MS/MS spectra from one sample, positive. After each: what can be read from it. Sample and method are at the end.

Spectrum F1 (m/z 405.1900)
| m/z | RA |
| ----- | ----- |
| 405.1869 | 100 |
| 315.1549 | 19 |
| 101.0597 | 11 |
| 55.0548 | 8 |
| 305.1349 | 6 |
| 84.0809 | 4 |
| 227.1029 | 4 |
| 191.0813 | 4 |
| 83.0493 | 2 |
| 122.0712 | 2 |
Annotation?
Fragments with one fitting formula: 84.0809 C5H10N+, 55.0548 C4H7+. Possible markers: 84.0809 (lysine or pipecolate immonium). It comes off at 0.3 min.

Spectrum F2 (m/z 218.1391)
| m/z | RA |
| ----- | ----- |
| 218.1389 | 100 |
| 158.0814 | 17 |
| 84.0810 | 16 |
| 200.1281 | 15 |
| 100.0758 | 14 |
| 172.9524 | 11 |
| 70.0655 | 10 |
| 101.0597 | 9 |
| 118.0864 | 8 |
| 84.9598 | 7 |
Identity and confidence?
Tentative composition C10H20NO4+. Estimated probability 0.86. It comes off at 0.3 min.
Peaks: 218.1389: C10H20NO4+ (precursor); 200.1281: C10H18NO3+; 158.0814: C7H12NO3+; 118.0864: C5H12NO2+; 101.0597: C5H9O2+; 100.0758: C5H10NO+; 84.0810: C5H10N+; 70.0655: C4H8N+

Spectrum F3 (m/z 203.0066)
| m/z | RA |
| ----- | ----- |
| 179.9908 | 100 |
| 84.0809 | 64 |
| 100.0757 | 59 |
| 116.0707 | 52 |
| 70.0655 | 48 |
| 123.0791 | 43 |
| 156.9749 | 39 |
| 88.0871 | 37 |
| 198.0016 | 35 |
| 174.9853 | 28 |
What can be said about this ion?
Not annotated. It comes off at 0.3 min.

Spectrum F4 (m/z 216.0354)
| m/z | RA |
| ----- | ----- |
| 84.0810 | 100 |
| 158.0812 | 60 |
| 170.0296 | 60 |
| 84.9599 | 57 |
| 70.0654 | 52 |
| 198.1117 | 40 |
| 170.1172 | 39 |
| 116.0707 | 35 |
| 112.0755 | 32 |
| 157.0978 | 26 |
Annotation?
Neutral losses: CH2O2 to 170.0296. It comes off at 0.3 min.

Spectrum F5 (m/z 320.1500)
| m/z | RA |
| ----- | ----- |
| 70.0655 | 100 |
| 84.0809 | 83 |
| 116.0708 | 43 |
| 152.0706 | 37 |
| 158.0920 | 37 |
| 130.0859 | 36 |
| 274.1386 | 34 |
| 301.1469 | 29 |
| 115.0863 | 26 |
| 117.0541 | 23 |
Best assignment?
Fragments with one fitting formula: 158.0920 C6H12N3O2+, 117.0541 C5H9O3+, 116.0708 C5H10NO2+, 115.0863 C5H11N2O+, 84.0809 C5H10N+, 70.0655 C4H8N+. Possible markers: 84.0809 (lysine or pipecolate immonium), 70.0655 (proline immonium). It comes off at 0.3 min.

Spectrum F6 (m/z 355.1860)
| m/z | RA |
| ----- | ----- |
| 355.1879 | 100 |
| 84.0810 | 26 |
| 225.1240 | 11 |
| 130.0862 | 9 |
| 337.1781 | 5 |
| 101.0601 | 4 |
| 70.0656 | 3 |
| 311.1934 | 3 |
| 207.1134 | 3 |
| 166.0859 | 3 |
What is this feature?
Likely formula C17H26N2O6 ([M+H]+, ion C17H27N2O6+). Likely class: Carboxylic acids and derivatives. Estimated probability 0.75. It comes off at 0.4 min.
Peaks: 355.1879: C17H27N2O6+ (precursor); 337.1781: C17H25N2O5+; 225.1240: C11H17N2O3+; 207.1134: C11H15N2O2+; 166.0859: C9H12NO2+; 130.0862: C6H12NO2+; 101.0601: C5H9O2+; 84.0810: C5H10N+; 70.0656: C4H8N+

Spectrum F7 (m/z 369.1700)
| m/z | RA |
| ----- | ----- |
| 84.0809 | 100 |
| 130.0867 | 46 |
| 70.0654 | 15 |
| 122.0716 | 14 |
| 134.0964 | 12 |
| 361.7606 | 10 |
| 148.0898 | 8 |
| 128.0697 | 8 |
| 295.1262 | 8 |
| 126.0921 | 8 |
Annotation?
Fragments with one fitting formula: 134.0964 C9H12N+, 130.0867 C6H12NO2+, 126.0921 C7H12NO+, 84.0809 C5H10N+, 70.0654 C4H8N+. Possible markers: 84.0809 (lysine or pipecolate immonium). It comes off at 0.5 min.

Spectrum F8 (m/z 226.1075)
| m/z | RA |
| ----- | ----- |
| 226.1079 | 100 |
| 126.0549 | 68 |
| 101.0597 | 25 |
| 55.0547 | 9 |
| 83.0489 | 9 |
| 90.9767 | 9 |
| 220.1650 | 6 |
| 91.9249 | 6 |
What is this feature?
Tentative composition C11H16NO4+. Estimated probability 0.63. It comes off at 2.1 min.
Peaks: 226.1079: C11H16NO4+ (precursor); 126.0549: C6H8NO2+; 101.0597: C5H9O2+; 83.0489: C5H7O+; 55.0547: C4H7+
Ranked candidates for C11H15NO4 [M+H]+: 0.35 5-(3-hydroxy-2-methyl-4-oxo-1-pyridinyl)pentanoic acid, Cc1c(O)c(=O)ccn1CCCCC(=O)O; 0.65 something else

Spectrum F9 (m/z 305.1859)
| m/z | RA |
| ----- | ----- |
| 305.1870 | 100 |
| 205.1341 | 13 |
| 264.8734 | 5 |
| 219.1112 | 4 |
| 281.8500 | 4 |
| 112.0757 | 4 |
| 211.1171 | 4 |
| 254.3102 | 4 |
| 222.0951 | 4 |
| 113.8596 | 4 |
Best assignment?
Tentative composition C17H25N2O3+. It comes off at 2.2 min.

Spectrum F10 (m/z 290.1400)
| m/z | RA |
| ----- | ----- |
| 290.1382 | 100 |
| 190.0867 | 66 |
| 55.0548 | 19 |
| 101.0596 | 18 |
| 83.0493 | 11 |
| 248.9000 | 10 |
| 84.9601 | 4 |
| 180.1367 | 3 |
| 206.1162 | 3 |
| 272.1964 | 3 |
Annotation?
Tentative composition C16H20NO4+. Estimated probability 0.74. It comes off at 2.5 min.
Peaks: 290.1382: C16H20NO4+ (precursor); 190.0867: C11H12NO2+; 101.0596: C5H9O2+; 83.0493: C5H7O+; 55.0548: C4H7+

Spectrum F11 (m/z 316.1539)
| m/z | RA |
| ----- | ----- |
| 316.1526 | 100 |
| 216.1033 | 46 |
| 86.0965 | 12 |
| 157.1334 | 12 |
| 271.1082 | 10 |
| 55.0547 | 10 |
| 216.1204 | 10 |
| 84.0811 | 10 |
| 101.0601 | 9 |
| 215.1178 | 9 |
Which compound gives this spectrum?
Tentative composition C18H22NO4+. Estimated probability 0.59. It comes off at 2.6 min.
Peaks: 316.1526: C18H22NO4+ (precursor); 216.1033: C13H14NO2+; 101.0601: C5H9O2+; 86.0965: C5H12N+; 84.0811: C5H10N+; 55.0547: C4H7+

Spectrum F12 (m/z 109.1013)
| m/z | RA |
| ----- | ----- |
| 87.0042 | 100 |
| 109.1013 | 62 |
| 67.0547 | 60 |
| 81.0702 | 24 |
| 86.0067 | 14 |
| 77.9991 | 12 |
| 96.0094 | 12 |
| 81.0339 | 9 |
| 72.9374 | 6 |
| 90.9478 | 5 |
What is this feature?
Ion formula C8H13+; adduct and structure open. It comes off at 2.7 min.

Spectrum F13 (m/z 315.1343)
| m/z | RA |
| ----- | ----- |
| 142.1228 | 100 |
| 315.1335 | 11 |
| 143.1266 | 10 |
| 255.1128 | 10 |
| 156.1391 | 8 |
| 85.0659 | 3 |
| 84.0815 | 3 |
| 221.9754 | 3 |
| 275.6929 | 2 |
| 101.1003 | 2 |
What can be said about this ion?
Ion formula C17H19N2O4+; adduct and structure open. A better scan would help confirm this. It comes off at 3.0 min.

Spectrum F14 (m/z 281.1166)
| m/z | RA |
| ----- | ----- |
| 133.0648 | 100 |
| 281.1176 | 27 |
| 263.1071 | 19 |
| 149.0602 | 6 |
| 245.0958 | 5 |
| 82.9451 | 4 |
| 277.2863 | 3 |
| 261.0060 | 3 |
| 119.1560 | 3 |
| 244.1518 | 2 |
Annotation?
Ion formula C18H17O3+; adduct and structure open. Likely class: Furanoid lignans. Estimated probability 0.98. It comes off at 4.3 min.
Peaks: 281.1176: C18H17O3+ (precursor); 263.1071: C18H15O2+; 245.0958: C18H13O+; 149.0602: C9H9O2+; 133.0648: C9H9O+
Ranked candidates for C18H18O4 [M+H-H2O]+: 0.30 Enterolactone, O=C1OCC(Cc2cccc(O)c2)C1Cc1cccc(O)c1; 0.70 something else

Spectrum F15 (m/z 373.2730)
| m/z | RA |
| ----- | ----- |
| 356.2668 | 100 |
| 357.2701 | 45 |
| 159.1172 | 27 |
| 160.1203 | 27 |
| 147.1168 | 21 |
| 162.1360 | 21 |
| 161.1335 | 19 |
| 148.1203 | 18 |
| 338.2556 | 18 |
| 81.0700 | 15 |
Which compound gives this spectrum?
Fragments with one fitting formula: 161.1335 C12H17+, 159.1172 C12H15+, 147.1168 C11H15+, 81.0700 C6H9+. It comes off at 4.5 min.

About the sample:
Organism or sample type: Rattus norvegicus
Instrument: Q Exactive
Preparation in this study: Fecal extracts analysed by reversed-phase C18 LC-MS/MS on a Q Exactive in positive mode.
Material: feces
Treatment: control diet
Title: ONR Primary - Rat - fecal
Repository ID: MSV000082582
